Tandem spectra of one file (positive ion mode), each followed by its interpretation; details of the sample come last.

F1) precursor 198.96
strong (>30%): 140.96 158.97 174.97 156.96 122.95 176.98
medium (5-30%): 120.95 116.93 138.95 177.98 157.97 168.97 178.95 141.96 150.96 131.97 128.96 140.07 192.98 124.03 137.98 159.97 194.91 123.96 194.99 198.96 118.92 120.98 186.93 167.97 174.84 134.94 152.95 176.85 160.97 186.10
Reads as inorganic or metal-containing ion. (p = 0.80). tR 1.6 min.

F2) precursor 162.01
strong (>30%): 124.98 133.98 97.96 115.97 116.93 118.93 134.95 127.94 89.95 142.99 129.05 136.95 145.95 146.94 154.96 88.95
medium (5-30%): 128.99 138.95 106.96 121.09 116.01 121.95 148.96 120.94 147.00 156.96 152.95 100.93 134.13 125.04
Reads as inorganic or metal-containing ion. (p = 0.80). tR 1.6 min.

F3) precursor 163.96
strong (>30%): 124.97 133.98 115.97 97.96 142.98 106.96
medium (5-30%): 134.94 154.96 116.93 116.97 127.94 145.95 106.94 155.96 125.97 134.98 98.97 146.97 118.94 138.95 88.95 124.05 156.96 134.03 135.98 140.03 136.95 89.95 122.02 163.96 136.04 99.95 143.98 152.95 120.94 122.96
Reads as inorganic or metal-containing ion. (p = 0.80). tR 1.6 min.

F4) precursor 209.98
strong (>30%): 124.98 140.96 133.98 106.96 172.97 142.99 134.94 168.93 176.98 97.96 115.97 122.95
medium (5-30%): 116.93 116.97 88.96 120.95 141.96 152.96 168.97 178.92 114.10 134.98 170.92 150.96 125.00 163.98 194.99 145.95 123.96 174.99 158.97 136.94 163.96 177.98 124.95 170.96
Reads as inorganic or metal-containing ion. (p = 0.80). tR 1.6 min.

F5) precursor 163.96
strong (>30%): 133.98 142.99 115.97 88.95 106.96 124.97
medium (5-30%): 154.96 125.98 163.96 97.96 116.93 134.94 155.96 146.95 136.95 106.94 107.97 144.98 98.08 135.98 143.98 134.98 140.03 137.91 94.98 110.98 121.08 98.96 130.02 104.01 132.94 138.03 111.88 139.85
Reads as inorganic or metal-containing ion. (p = 0.80). tR 1.6 min.

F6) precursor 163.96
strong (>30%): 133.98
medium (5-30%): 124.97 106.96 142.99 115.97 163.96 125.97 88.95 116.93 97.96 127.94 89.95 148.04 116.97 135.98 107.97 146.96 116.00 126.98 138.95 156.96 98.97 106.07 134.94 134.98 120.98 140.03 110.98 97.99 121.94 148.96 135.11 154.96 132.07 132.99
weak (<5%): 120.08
Reads as inorganic or metal-containing ion. (p = 0.80). tR 1.6 min.

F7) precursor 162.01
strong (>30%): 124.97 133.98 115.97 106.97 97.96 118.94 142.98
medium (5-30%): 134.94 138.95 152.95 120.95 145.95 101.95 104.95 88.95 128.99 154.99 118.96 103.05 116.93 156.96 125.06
Reads as inorganic or metal-containing ion. (p = 0.80). tR 1.7 min.

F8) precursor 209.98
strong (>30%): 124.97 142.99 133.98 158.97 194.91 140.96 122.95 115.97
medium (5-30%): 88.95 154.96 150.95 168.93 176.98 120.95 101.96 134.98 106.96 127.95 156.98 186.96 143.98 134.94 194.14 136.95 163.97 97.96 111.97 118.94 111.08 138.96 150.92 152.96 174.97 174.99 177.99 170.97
Reads as inorganic or metal-containing ion. (p = 0.65). tR 1.7 min.

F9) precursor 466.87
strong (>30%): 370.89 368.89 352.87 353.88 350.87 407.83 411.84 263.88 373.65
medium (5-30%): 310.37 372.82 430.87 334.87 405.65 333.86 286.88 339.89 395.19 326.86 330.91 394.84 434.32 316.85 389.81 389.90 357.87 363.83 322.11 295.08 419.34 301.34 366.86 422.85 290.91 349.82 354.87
Reads as inorganic or metal-containing ion. (p = 0.65). tR 1.8 min.

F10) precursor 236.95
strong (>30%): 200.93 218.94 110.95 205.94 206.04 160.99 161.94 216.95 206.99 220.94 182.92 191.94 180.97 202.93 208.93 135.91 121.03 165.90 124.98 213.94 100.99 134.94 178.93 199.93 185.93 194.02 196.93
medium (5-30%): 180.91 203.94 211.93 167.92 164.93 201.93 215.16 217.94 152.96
Reads as inorganic or metal-containing ion. (p = 0.65). tR 1.8 min.

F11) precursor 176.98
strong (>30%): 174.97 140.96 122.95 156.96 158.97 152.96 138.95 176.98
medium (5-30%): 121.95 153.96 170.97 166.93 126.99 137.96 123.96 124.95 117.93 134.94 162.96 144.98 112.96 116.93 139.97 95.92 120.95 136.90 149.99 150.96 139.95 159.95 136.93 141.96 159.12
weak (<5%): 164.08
Reads as inorganic or metal-containing ion. (p = 0.65). tR 1.8 min.

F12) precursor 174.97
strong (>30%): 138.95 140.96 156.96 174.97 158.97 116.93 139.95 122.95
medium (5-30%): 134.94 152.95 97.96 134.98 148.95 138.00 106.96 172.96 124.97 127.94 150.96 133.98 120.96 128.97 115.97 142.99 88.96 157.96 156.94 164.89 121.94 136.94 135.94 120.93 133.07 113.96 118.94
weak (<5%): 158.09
Reads as inorganic or metal-containing ion. This scan alone may not settle the call. (p = 0.77). tR 1.8 min.

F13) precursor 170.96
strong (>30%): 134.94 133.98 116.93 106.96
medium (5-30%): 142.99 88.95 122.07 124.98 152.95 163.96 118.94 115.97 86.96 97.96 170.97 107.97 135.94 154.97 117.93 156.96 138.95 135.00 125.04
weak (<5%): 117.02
Reads as inorganic or metal-containing ion. (p = 0.80). tR 1.8 min.

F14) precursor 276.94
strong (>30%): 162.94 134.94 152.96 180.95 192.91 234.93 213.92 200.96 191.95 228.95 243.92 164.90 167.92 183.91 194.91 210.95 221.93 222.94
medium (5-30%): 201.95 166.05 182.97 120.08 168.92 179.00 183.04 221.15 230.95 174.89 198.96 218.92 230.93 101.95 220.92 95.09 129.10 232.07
Reads as inorganic or metal-containing ion. (p = 0.65). tR 1.8 min.

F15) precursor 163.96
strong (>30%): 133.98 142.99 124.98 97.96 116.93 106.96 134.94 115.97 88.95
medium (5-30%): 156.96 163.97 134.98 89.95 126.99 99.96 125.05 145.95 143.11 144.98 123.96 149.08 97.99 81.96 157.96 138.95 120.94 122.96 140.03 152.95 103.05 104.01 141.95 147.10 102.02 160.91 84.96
Reads as inorganic or metal-containing ion. (p = 0.80). tR 1.8 min.

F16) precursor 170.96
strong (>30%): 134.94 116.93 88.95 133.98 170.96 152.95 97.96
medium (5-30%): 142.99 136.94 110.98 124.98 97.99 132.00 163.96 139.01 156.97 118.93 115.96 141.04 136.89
Reads as inorganic or metal-containing ion. (p = 0.65). tR 1.8 min.

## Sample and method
Organism: Homo sapiens
Mass spectrometer: maXis
Preparation in this study: Sputum extracted sequentially with ethyl acetate then methanol, dried and redissolved in methanol. Bruker maXis qTOF, water/acetonitrile gradient with 0.1% formic acid, 840 s run, positive ion data-dependent MS/MS.
Run details: method: Bruker maXis qTOF, positive mode, LC-MS/MS; material: sputum; extract: ethyl acetate then methanol; clinical group: cystic fibrosis
Project: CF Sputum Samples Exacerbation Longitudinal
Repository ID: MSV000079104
